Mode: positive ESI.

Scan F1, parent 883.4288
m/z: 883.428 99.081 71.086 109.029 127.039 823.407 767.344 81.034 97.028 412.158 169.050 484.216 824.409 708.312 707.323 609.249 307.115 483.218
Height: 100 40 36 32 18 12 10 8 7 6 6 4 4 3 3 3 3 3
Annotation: C42H68NaO18+; most likely C42H68O18 as [M+Na]+. No structure assigned. Retention 521 s.
Annotated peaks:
  883.428: C42H68NaO18+ precursor
  823.407: C40H64NaO16+ loss of C2H4O2
  767.344: C36H56NaO16+
  483.218: C31H31O5+
  307.115: C14H20NaO6+
  169.050: C8H9O4+
  127.039: C6H7O3+
  109.029: C6H5O2+
  99.081: C6H11O+
  97.028: C5H5O2+
  81.034: C5H5O+
  71.086: C5H11+

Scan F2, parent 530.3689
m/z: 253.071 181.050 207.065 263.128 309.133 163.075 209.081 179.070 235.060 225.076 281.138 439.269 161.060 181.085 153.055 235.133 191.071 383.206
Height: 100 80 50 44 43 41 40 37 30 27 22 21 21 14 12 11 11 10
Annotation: C28H52NO8+; most likely C28H48O8 as [M+NH4]+. No structure assigned. Retention 523 s.
Annotated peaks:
  281.138: C15H21O5+
  263.128: C15H19O4+
  253.071: C12H13O6+
  235.133: C14H19O3+
  235.060: C12H11O5+
  225.076: C11H13O5+
  209.081: C11H13O4+
  207.065: C11H11O4+
  191.071: C11H11O3+
  181.085: C10H13O3+
  181.050: C9H9O4+
  179.070: C10H11O3+
  163.075: C10H11O2+
  161.060: C10H9O2+
  153.055: C8H9O3+

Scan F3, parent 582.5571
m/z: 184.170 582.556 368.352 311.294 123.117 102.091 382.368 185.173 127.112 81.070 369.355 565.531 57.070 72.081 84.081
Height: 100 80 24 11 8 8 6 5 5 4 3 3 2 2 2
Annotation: Tentative composition C35H72N3O3+. A better scan would help confirm this. Retention 523 s.
Annotated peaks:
  582.556: C35H72N3O3+ precursor
  382.368: C24H48NO2+
  368.352: C23H46NO2+
  311.294: C20H39O2+
  184.170: C11H22NO+
  127.112: C8H15O+
  123.117: C9H15+
  102.091: C5H12NO+

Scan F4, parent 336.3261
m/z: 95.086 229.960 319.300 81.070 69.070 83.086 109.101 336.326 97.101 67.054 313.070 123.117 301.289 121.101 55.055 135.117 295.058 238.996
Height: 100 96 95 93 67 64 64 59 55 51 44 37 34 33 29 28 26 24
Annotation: A weak lead: FA 22:2 amide, C22H41NO, [M+H]+. Retention 526 s.
Annotated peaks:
  336.326: C22H42NO+ precursor
  319.300: C22H39O+ loss of NH3
  301.289: C22H37+ loss of H2O + NH3
  135.117: C10H15+
  123.117: C9H15+
  109.101: C8H13+
  97.101: C7H13+
  95.086: C7H11+
  83.086: C6H11+
  81.070: C6H9+
  69.070: C5H9+
  67.054: C5H7+
  55.055: C4H7+

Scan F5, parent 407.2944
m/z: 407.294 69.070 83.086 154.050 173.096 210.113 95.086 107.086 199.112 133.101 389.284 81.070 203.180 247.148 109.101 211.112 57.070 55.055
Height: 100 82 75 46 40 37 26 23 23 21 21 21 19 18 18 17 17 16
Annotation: Tentative composition C28H39O2+. A better scan would help confirm this. Retention 527 s.
Annotated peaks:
  407.294: C28H39O2+ precursor
  389.284: C28H37O+ loss of H2O
  247.148: C19H19+
  211.112: C15H15O+
  203.180: C15H23+
  199.112: C14H15O+
  173.096: C12H13O+
  133.101: C10H13+
  109.101: C8H13+
  107.086: C8H11+
  95.086: C7H11+
  83.086: C6H11+
  81.070: C6H9+
  69.070: C5H9+
  57.070: C4H9+
  55.055: C4H7+

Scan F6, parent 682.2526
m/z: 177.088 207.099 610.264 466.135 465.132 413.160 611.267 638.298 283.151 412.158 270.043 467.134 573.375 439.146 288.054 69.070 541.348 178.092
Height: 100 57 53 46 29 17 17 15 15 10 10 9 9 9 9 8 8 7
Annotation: Fragments with one fitting formula: 69.070 C5H9+. Retention 527 s.

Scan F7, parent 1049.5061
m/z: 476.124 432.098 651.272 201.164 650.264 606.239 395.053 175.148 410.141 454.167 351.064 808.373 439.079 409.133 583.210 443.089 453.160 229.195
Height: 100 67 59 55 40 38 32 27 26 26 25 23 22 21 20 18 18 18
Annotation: Unknown. Retention 528 s.

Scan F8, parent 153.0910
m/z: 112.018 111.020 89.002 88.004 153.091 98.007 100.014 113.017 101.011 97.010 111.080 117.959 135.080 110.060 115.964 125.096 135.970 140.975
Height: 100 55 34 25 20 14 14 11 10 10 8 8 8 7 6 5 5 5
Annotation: Composition C9H13O2+; not identified further. A better scan would help confirm this. Much of the strong signal is not assigned to this ion. Retention 529 s.

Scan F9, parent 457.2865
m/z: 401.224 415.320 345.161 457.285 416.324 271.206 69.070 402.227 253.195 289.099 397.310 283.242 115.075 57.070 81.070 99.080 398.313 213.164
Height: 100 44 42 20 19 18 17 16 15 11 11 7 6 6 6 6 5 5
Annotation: Tentative composition C28H42O3P+. A better scan would help confirm this. Retention 529 s.
Annotated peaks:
  457.285: C28H42O3P+ precursor
  401.224: C24H34O3P+ loss of C4H8
  345.161: C20H26O3P+
  289.099: C16H18O3P+
  283.242: C21H31+
  253.195: C19H25+
  213.164: C16H21+
  81.070: C6H9+
  69.070: C5H9+
  57.070: C4H9+
Ranked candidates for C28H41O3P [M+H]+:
  CC(C)(C)c1cc(C(C)(C)C)c2op(O)oc3c(C(C)(C)C)cc(C(C)(C)C)cc3c2c1, p=0.17
  none of these, p=0.83

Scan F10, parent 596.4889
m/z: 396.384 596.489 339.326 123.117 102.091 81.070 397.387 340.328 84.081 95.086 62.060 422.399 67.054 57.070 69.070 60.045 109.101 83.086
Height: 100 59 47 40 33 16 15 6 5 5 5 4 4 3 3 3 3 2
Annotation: C35H66NO6+; most likely C35H65NO6 as [M+H]+. No structure assigned. Class: Fatty Acyls. Retention 530 s.
Annotated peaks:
  596.489: C35H66NO6+ precursor
  422.399: C27H52NO2+
  396.384: C25H50NO2+
  339.326: C22H43O2+
  123.117: C9H15+
  102.091: C5H12NO+
  95.086: C7H11+
  84.081: C5H10N+
  81.070: C6H9+
  62.060: C2H8NO+
Ranked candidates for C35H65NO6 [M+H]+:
  CCCCCCCCCCCCCCCCCCCC(=O)OCCN1C(C)(C)CC(OC(=O)CCC(=O)O)CC1(C)C (in silico), p=0.15
  none of these, p=0.85

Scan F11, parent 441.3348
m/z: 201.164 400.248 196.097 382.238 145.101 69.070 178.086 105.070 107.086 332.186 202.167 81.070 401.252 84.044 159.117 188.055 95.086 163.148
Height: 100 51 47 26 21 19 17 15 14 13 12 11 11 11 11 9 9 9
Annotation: Fragments with one fitting formula: 163.148 C12H19+, 159.117 C12H15+, 145.101 C11H13+, 107.086 C8H11+, 105.070 C8H9+, 95.086 C7H11+, 84.044 C4H6NO+, 81.070 C6H9+, 69.070 C5H9+. Retention 530 s.

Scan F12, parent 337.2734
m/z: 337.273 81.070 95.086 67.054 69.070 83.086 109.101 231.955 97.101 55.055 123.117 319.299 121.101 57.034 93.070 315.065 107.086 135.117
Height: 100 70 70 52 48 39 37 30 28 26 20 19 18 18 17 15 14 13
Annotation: A weak lead: MG 18:2, C21H38O4, [M+H-H2O]+. Retention 530 s.
Annotated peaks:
  337.273: C21H37O3+ precursor
  135.117: C10H15+
  123.117: C9H15+
  109.101: C8H13+
  107.086: C8H11+
  97.101: C7H13+
  95.086: C7H11+
  93.070: C7H9+
  83.086: C6H11+
  81.070: C6H9+
  69.070: C5H9+
  67.054: C5H7+
  57.034: C3H5O+
  55.055: C4H7+

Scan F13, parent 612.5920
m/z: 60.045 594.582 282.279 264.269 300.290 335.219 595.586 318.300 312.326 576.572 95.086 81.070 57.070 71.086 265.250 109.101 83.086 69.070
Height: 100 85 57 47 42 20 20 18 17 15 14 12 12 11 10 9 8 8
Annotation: A weak lead: Cer 38:0;O3, C38H77NO4, [M+H]+. Retention 533 s.
Annotated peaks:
  594.582: C38H76NO3+ loss of H2O
  576.572: C38H74NO2+ loss of 2 H2O
  318.300: C18H40NO3+
  312.326: C20H42NO+
  300.290: C18H38NO2+
  282.279: C18H36NO+
  264.269: C18H34N+
  109.101: C8H13+
  95.086: C7H11+
  83.086: C6H11+
  81.070: C6H9+
  71.086: C5H11+
  69.070: C5H9+
  60.045: C2H6NO+
  57.070: C4H9+

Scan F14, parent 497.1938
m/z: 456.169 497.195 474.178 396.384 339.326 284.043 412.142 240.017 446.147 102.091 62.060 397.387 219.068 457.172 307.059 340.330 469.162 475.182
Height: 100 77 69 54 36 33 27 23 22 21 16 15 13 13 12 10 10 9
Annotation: Fragments with one fitting formula: 102.091 C5H12NO+, 62.060 C2H8NO+. Retention 534 s.

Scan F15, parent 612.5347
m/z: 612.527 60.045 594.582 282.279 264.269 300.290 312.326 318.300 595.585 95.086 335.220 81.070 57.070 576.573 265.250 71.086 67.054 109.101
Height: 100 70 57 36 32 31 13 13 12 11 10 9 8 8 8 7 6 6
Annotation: Fragments with one fitting formula: 109.101 C8H13+, 95.086 C7H11+, 81.070 C6H9+, 71.086 C5H11+, 67.054 C5H7+, 60.045 C2H6NO+, 57.070 C4H9+. Retention 534 s.

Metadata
Source: Alternaria
Acquired on: Q Exactive
This injection: material: fungal culture extract; time: 3 weeks; method: C18 reverse phase, positive ESI, Q Exactive; extract: ethyl acetate
Project: Chemical and Genetic Fungal Diversity
